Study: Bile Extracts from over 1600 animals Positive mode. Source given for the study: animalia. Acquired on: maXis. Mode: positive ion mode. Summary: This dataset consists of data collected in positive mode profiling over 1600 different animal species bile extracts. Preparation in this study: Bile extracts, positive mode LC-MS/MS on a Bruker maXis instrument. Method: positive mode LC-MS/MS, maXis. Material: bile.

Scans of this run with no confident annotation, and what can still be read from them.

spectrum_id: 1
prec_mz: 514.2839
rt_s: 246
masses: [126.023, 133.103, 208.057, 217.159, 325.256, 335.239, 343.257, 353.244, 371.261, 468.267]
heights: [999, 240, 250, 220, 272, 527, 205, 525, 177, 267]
label: [null, "C7H17S+", null, "C15H21O+", "C20H37OS+", null, null, "C24H33O2+", "C21H39O3S+", null]
Result: Tentative composition C26H44NO7S+. Likely class: Steroids and steroid derivatives. (p = 0.61)

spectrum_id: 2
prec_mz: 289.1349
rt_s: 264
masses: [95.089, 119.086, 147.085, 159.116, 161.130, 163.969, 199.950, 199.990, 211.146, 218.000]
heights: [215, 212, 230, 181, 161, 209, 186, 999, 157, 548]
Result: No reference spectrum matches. No formula scored well. Fragments with one fitting formula: 119.086 C9H11+.

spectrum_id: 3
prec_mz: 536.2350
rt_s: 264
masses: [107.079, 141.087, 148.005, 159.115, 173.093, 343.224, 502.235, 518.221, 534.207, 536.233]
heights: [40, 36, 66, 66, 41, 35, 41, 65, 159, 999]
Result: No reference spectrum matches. No formula scored well.

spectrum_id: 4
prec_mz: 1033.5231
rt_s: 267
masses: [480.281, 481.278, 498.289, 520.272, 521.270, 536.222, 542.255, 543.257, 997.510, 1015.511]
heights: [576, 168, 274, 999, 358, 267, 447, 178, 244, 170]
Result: Tentative composition C50H81O22+. The call may need more than this one scan. Some main peaks are unassigned, so the spectrum may be mixed.

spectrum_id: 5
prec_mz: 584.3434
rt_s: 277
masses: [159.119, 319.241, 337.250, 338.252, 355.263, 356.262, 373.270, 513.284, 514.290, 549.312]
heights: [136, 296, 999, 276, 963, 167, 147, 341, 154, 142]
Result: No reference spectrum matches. No formula scored well.

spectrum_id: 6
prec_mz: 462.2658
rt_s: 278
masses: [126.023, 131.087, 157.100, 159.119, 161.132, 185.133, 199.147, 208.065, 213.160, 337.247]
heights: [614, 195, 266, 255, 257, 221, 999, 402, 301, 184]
label: ["C2H8NO3S+", "C7H15S+", "C12H13+", "C9H19S+", "C12H17+", "C14H17+", "C15H19+", null, null, null]
Result: Tentative composition C26H40NO4S+. (p = 0.64)

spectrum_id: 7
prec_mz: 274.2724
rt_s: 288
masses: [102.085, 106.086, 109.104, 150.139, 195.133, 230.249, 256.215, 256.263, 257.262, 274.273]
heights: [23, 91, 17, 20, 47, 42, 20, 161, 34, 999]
label: [null, "C4H12NO2+", null, null, null, "C14H32NO+ (loss of C2H4O)", null, "C16H34NO+ (loss of H2O)", null, "C16H36NO2+ precursor"]
Result: Tentative composition C16H36NO2+. (p = 0.76)

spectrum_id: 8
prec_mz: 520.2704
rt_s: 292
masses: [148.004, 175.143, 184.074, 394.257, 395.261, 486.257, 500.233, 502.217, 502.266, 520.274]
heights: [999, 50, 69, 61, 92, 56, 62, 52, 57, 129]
label: [null, null, "C12H10NO+", null, null, null, null, null, null, "C26H43NNaO6S+ precursor"]
Result: Likely formula C26H43NO6S ([M+Na]+, ion C26H43NNaO6S+). Likely class: Steroids and steroid derivatives. (p = 0.76)
